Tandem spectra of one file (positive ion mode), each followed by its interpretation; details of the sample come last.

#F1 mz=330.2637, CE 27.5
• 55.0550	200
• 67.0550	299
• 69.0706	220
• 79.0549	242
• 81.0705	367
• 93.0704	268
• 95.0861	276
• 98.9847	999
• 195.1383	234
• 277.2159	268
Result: C18H36NO4+; most likely C18H32O4 as [M+NH4]+. No structure assigned. (p = 0.93).
Assigned peaks: 55.0550 C4H7+ | 67.0550 C5H7+ | 69.0706 C5H9+ | 79.0549 C6H7+ | 81.0705 C6H9+ | 93.0704 C7H9+ | 95.0861 C7H11+ | 277.2159 C18H29O2+ loss of 2 H2O + NH3

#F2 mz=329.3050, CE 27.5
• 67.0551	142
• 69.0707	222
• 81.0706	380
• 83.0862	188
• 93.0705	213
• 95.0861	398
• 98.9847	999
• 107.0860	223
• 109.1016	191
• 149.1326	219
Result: C20H41O3+; most likely C20H40O3 as [M+H]+. No structure assigned. (p = 0.78).
Assigned peaks: 67.0551 C5H7+ | 69.0707 C5H9+ | 81.0706 C6H9+ | 83.0862 C6H11+ | 93.0705 C7H9+ | 95.0861 C7H11+ | 107.0860 C8H11+ | 109.1016 C8H13+ | 149.1326 C11H17+

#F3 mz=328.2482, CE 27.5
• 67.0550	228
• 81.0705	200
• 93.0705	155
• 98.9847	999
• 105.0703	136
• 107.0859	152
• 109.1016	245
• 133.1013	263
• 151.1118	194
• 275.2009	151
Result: C18H34NO4+; most likely C18H30O4 as [M+NH4]+. No structure assigned. (p = 0.96).
Assigned peaks: 67.0550 C5H7+ | 81.0705 C6H9+ | 93.0705 C7H9+ | 105.0703 C8H9+ | 107.0859 C8H11+ | 109.1016 C8H13+ | 133.1013 C10H13+ | 151.1118 C10H15O+ | 275.2009 C18H27O2+ loss of 2 H2O + NH3

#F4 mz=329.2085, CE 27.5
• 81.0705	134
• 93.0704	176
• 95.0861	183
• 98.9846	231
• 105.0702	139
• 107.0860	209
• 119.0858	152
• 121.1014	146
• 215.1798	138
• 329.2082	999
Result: Tentative composition C19H30NaO3+. (p = 0.71).
Assigned peaks: 81.0705 C6H9+ | 93.0704 C7H9+ | 95.0861 C7H11+ | 105.0702 C8H9+ | 107.0860 C8H11+ | 119.0858 C9H11+ | 121.1014 C9H13+ | 215.1798 C16H23+ | 329.2082 C19H30NaO3+ (precursor)

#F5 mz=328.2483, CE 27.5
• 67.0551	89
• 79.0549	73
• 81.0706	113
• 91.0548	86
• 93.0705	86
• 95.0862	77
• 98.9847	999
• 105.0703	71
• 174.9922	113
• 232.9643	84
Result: C18H34NO4+; most likely C18H30O4 as [M+NH4]+. No structure assigned. Some main peaks are unassigned, so the spectrum may be mixed.

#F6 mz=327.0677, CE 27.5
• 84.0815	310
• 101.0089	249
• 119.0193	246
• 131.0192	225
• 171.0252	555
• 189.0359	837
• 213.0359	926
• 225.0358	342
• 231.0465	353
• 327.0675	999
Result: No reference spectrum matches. No formula scored well.

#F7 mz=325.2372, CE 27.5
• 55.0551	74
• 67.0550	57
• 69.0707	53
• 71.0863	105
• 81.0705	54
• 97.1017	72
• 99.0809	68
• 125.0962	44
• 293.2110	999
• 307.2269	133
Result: A weak lead: FA 18:3;O2 methyl ester, C19H32O4, [M+H]+. (p = 0.67).
Assigned peaks: 55.0551 C4H7+ | 67.0550 C5H7+ | 69.0707 C5H9+ | 71.0863 C5H11+ | 81.0705 C6H9+ | 97.1017 C7H13+ | 99.0809 C6H11O+ | 125.0962 C8H13O+ | 293.2110 C18H29O3+ loss of CH4O | 307.2269 C19H31O3+ loss of H2O

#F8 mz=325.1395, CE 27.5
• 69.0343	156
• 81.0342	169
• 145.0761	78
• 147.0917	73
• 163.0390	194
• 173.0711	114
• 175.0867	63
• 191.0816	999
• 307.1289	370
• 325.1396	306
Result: Likely Quinoxalinedione + 2Methyl +, Cc1cc2[nH]c(=O)c(=O)n(CC(O)C(O)C(O)CO)c2cc1C (C15H20N2O6, [M+H]+). Likely class: Diazanaphthalenes. (p = 0.76).
Assigned peaks: 69.0343 C4H5O+ | 81.0342 C5H5O+ | 145.0761 C9H9N2+ | 147.0917 C9H11N2+ | 163.0390 C9H7O3+ | 173.0711 C10H9N2O+ | 175.0867 C10H11N2O+ | 191.0816 C10H11N2O2+ (piece *n1c(=O)c(=O)[nH]c2cc(C)c(C)cc21) | 307.1289 C15H19N2O5+ loss of H2O | 325.1396 C15H21N2O6+ (precursor)
Ranked candidates for C15H20N2O6 [M+H]+: Quinoxalinedione + 2Methyl +, Cc1cc2[nH]c(=O)c(=O)n(CC(O)C(O)C(O)CO)c2cc1C: 0.76 | something else: 0.24

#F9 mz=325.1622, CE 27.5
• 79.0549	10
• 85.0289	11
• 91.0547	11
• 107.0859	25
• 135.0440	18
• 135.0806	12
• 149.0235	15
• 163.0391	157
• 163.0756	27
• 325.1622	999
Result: Tentative composition C15H26NaO6+. The call may need more than this one scan. (p = 0.66).
Assigned peaks: 79.0549 C6H7+ | 85.0289 C4H5O2+ | 91.0547 C7H7+ | 107.0859 C8H11+ | 135.0440 C8H7O2+ | 135.0806 C9H11O+ | 149.0235 C8H5O3+ | 163.0391 C9H7O3+ | 163.0756 C10H11O2+ | 325.1622 C15H26NaO6+ (precursor)

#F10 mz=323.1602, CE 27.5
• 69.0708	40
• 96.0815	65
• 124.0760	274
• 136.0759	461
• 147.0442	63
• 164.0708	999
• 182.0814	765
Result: Tentative composition C16H23N2O5+. (p = 0.51).
Assigned peaks: 69.0708 C5H9+ | 96.0815 C6H10N+ | 124.0760 C7H10NO+ | 136.0759 C8H10NO+ | 147.0442 C9H7O2+ | 164.0708 C9H10NO2+ | 182.0814 C9H12NO3+

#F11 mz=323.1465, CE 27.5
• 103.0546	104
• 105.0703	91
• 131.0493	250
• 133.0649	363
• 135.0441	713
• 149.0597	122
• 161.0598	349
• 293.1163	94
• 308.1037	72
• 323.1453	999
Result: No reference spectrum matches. Formula candidates: C15H24NaO6+ (score 0.14, explains 81%). Low-mass fragments fit 105.0703 C8H9+, 103.0546 C8H7+.

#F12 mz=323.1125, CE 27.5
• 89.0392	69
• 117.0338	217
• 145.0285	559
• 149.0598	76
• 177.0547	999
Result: [M+H-H2O]+ of C16H20O8; a weak lead is COc1cc(C=CC(=O)OC2C(C)OC(O)C(O)C2O)ccc1O or something close to it. Likely class: Cinnamic acids and derivatives. (p = 0.52).
Assigned peaks: 89.0392 C7H5+ | 117.0338 C8H5O+ | 145.0285 C9H5O2+ | 149.0598 C9H9O2+ | 177.0547 C10H9O3+
Ranked candidates for C16H20O8 [M+H-H2O]+: COc1cc(C=CC(=O)OC2C(C)OC(O)C(O)C2O)ccc1O: 0.40 | COc1cc(C=CC(=O)OC2C(O)C(C)OC(O)C2O)ccc1O: 0.06 | COc1cc(C=CC(=O)OC2C(O)OC(C)C(O)C2O)ccc1O: 0.06 | something else: 0.48

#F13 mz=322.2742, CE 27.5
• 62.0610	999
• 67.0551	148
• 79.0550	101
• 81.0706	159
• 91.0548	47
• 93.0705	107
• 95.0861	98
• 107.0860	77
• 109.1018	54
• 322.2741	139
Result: A weak lead: NAE 18:3, C20H35NO2, [M+H]+. (p = 0.98).
Assigned peaks: 62.0610 C2H8NO+ | 67.0551 C5H7+ | 79.0550 C6H7+ | 81.0706 C6H9+ | 91.0548 C7H7+ | 93.0705 C7H9+ | 95.0861 C7H11+ | 107.0860 C8H11+ | 109.1018 C8H13+ | 322.2741 C20H36NO2+ (precursor)

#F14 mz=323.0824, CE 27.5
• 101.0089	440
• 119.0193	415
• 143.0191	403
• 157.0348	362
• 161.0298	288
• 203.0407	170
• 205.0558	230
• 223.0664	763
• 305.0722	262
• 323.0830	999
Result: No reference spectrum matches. No formula scored well. Precursor loses H2O to 305.0722, C6H10O5 to 161.0298, C6H12O6 to 143.0191.

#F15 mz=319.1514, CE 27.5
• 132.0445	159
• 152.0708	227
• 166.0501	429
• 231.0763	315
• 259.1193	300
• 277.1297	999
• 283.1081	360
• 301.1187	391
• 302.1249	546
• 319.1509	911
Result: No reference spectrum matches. No formula scored well. Precursor loses NH3 to 302.1249. Low-mass fragments fit 152.0708 C8H10NO2+.

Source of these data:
Source given for the study: Gardenia jasminoides
Acquired on: Q Exactive
Title: Reference metabolome of Gardenia jasminoides, several tissues, redundant spectra removed
